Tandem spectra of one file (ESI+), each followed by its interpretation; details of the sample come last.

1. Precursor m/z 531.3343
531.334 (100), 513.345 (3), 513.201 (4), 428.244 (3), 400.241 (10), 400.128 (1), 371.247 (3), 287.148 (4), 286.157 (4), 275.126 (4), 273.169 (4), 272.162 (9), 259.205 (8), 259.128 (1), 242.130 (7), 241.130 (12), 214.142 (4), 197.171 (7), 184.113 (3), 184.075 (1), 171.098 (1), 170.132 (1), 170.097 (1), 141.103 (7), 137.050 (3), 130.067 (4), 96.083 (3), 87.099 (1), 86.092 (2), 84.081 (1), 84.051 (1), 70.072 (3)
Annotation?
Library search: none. No formula scored well. Fragments with one fitting formula: 170.097 C12H12N+, 141.103 C7H13N2O+. Observed at 13.3 min.

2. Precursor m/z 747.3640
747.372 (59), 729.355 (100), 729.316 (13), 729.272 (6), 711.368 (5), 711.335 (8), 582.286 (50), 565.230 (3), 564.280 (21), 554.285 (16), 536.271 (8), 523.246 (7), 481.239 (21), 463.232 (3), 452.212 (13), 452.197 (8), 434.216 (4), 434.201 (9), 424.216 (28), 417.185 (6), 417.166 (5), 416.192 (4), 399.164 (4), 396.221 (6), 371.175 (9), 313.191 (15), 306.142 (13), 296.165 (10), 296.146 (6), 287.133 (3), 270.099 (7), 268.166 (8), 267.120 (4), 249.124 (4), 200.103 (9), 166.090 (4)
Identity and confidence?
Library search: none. Candidate ion formulas, none certain: C45H51N2O8+, score 0.52; C36H56N2NaO13+, score 0.18. If right, neutral C45H50N2O8, [M+H]+. Under C45H51N2O8+: assigned ions: 729.355 C45H49N2O7+, 582.286 C36H40NO6+, 554.285 C42H36N+, 481.239 C32H33O4+, 417.185 C30H25O2+, 417.166 C21H25N2O7+, 371.175 C24H23N2O2+, 313.191 C19H25N2O2+, 296.165 C19H22NO2+, 270.099 C12H16NO6+. Losses from the precursor: H2O to 729.355. Observed at 13.2 min.

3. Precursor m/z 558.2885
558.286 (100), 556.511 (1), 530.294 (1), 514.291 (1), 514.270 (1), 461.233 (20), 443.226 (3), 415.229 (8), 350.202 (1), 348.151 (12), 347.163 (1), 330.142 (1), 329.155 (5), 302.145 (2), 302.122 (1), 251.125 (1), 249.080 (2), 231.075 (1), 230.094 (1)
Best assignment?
Likely formula C26H41N5O7 ([M+Na]+, ion C26H41N5NaO7+). Observed at 13.3 min.
Ranked candidates for C26H41N5O7 [M+Na]+: CCC(C)C(NC(=O)C(NC(=O)C1CCCN1C(=O)C1CCC(=O)N1)C(C)C)C(=O)N1CCCC1C(=O)O (in silico) 0.07 | CC(C)CC(NC(=O)C(NC(=O)C1CCCN1C(=O)C1CCC(=O)N1)C(C)C)C(=O)N1CCCC1C(=O)O (in silico) 0.04 | none of these 0.89
Peaks: 231.075 C10H12N2NaO3+ | 249.080 C5H14N4NaO6+ | 329.155 C23H21O2+ | 443.226 C21H32N4NaO5+ | 530.294 C25H41N5NaO6+ (loss of CO) | 558.286 precursor

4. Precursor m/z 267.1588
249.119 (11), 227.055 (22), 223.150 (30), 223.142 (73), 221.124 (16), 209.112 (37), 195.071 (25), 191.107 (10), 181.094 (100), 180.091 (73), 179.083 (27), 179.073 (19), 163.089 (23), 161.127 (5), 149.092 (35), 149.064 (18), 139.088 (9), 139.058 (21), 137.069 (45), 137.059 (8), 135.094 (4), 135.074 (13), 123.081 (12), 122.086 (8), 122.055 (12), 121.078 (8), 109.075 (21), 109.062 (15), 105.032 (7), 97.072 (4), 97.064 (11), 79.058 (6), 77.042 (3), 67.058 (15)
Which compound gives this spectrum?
Best ion formula, uncertain: C15H23O4+. This spectrum alone may not be enough to confirm it. Some main peaks are unassigned, so the spectrum may be mixed. Observed at 13.2 min.

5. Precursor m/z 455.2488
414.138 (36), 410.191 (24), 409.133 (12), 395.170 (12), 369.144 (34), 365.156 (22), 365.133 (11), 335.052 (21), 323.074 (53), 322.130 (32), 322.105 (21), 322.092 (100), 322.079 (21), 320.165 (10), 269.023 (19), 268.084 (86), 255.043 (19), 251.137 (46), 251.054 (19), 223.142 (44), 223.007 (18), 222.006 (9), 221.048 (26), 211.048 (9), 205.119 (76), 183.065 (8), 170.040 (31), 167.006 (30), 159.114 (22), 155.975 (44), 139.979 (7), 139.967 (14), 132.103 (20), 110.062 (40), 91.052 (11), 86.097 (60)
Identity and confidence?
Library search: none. No formula scored well. Losses from the precursor: C2H7N to 410.191. Fragments with one fitting formula: 132.103 C6H14NO2+, 86.097 C5H12N+. Observed at 13.3 min.

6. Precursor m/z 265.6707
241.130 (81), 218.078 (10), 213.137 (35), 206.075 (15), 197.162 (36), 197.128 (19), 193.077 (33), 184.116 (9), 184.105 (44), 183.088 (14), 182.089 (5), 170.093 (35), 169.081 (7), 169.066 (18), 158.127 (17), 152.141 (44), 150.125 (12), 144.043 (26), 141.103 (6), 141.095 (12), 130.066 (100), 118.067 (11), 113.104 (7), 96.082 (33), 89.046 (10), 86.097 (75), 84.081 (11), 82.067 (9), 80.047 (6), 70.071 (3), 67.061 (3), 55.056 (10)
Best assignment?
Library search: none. No formula scored well. Observed at 13.3 min.

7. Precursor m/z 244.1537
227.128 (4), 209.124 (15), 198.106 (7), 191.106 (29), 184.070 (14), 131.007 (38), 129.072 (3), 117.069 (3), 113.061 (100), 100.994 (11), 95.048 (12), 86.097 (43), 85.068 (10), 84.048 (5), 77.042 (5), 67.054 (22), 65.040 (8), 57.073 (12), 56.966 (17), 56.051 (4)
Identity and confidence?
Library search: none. No formula scored well. Fragments with one fitting formula: 86.097 C5H12N+, 65.040 C5H5+. Observed at 13.3 min.

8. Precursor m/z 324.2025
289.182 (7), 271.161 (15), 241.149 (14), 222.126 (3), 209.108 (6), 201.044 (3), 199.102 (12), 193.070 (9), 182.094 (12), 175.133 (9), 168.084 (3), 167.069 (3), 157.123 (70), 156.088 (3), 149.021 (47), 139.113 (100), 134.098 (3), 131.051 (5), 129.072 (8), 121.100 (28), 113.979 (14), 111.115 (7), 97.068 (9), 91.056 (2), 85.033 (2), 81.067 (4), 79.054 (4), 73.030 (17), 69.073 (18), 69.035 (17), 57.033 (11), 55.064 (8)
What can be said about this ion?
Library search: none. No formula scored well. Fragments with one fitting formula: 157.123 C9H17O2+, 139.113 C9H15O+, 73.030 C3H5O2+, 69.035 C4H5O+, 57.033 C3H5O+. Observed at 13.2 min.

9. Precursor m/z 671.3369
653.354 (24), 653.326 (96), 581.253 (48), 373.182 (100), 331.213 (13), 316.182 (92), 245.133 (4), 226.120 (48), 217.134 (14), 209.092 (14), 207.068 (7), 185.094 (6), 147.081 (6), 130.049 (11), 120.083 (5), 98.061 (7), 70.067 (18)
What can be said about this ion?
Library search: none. No formula scored well. Losses from the precursor: H2O to 653.326. Fragments with one fitting formula: 98.061 C5H8NO+. Observed at 13.2 min.

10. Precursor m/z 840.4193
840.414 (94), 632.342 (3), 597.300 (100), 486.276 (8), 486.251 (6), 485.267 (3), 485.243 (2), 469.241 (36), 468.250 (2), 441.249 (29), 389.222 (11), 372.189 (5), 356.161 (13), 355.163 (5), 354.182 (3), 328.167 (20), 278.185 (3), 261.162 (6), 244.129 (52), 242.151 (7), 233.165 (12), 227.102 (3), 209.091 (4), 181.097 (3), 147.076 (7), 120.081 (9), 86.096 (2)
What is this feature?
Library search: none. No formula scored well. Fragments with one fitting formula: 147.076 C5H11N2O3+, 120.081 C8H10N+. Observed at 13.3 min.

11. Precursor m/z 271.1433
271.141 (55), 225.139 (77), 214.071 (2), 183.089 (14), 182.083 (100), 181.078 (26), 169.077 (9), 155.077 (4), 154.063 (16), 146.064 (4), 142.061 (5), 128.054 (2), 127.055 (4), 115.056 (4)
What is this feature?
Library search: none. Candidate ion formulas, none certain: C16H19N2O2+, score 0.96. If right, neutral C16H18N2O2, [M+H]+. Under C16H19N2O2+: assigned ions: 225.139 C15H17N2+, 181.078 C12H9N2+, 169.077 C11H9N2+, 127.055 C10H7+. Losses from the precursor: CH2O2 to 225.139. Observed at 13.2 min.

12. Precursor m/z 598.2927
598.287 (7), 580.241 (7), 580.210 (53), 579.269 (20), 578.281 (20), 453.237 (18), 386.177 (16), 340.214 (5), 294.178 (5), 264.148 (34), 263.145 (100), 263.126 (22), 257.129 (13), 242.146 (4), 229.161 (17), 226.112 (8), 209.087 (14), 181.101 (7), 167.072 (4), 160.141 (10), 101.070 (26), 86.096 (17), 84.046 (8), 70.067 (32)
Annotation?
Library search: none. No formula scored well. Fragments with one fitting formula: 101.070 C4H9N2O+, 86.096 C5H12N+. Observed at 13.2 min.

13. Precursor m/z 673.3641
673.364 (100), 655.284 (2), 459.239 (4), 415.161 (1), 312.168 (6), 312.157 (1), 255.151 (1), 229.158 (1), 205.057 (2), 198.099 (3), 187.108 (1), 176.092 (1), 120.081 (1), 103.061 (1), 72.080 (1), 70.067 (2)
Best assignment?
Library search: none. No formula scored well. Fragments with one fitting formula: 120.081 C8H10N+, 72.080 C4H10N+. Observed at 13.2 min.

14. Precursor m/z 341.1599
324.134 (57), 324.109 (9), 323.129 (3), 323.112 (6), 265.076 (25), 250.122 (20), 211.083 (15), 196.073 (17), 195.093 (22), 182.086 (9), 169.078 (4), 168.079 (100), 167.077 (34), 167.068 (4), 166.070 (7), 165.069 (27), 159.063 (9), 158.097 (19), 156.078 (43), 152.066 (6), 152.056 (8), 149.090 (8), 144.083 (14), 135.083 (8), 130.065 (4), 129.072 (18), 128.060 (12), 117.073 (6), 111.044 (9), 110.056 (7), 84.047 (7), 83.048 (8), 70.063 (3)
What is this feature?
Best ion formula, uncertain: C18H21N4O3+. Observed at 13.2 min.
Peaks: 111.044 C6H7O2+ | 156.078 C6H10N3O2+ | 158.097 C11H12N+ | 165.069 C13H9+ | 168.079 C9H12O3+• | 195.093 C13H11N2+ | 196.073 C8H10N3O3+ | 211.083 C8H11N4O3+ | 250.122 C17H16NO+ (loss of CH5N3O2) | 324.134 C18H18N3O3+ (loss of NH3)

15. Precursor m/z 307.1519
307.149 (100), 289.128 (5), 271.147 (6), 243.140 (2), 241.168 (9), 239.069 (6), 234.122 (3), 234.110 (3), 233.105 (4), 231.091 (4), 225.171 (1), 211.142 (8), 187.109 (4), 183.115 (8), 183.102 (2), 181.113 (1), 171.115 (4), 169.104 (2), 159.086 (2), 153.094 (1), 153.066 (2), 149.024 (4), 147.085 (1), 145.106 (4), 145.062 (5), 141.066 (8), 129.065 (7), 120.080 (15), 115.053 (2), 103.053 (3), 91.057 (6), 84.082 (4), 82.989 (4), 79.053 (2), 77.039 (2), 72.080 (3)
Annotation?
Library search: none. No formula scored well. Fragments with one fitting formula: 77.039 C6H5+, 72.080 C4H10N+. Observed at 13.2 min.

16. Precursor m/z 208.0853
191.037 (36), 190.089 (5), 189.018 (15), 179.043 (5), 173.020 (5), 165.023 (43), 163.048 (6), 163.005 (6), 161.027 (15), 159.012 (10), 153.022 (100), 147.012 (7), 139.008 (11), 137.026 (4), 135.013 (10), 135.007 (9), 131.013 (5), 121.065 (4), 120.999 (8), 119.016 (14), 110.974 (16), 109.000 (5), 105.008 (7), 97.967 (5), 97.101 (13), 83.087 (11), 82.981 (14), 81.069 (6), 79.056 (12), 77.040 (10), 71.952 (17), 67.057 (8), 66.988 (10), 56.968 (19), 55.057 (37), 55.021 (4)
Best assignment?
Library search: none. No formula scored well. Observed at 13.1 min.

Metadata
Source given for the study: vinegar
Instrument: Agilent 5977B,  TripleTOF5600
Material: commercial vinegar
Data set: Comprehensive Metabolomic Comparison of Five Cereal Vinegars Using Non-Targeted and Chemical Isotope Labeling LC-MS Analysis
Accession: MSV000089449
